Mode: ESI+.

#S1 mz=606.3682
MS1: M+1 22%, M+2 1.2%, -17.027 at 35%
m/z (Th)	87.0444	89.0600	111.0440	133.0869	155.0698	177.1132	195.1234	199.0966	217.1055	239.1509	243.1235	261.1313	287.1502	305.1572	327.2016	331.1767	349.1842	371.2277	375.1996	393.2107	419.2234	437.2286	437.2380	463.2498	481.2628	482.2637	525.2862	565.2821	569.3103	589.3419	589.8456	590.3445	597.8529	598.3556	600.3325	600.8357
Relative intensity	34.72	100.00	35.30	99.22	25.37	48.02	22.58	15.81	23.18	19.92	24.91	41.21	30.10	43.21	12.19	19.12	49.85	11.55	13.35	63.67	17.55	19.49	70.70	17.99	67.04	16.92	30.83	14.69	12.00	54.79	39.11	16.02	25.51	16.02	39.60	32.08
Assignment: Ion formula probably C26H56NO14+. The call may need more than this one scan. Observed at 6.2 min. Collision energy 15.

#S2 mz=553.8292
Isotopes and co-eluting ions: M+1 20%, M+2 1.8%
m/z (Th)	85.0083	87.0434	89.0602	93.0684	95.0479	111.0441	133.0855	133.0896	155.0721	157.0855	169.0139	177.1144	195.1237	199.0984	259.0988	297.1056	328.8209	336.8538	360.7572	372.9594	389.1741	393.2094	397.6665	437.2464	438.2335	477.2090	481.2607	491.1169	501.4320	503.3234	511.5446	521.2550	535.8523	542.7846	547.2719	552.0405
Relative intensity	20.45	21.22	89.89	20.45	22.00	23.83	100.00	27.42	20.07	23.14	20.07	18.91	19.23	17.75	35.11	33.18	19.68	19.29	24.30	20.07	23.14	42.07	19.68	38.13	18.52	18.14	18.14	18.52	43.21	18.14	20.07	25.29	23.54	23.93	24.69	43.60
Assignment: Reads as multiply charged ion. This ion alone may not settle the call. Observed at 6.2 min. Collision energy 15.

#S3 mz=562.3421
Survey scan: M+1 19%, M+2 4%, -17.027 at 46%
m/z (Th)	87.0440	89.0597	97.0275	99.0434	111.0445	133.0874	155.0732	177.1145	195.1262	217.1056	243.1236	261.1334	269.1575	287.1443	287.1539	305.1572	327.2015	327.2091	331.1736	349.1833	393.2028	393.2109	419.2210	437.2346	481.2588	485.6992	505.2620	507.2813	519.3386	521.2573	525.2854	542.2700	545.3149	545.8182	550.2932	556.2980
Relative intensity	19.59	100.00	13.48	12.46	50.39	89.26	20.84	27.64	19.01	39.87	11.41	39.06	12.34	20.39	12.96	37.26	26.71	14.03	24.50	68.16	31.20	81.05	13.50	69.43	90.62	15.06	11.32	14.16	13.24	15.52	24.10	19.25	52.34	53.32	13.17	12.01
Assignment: Ion formula probably C24H52NO13+. The call may need more than this one scan. Observed at 6.2 min. Collision energy 15.

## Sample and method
Mass spectrometer: Waters SYNAPT G2-S
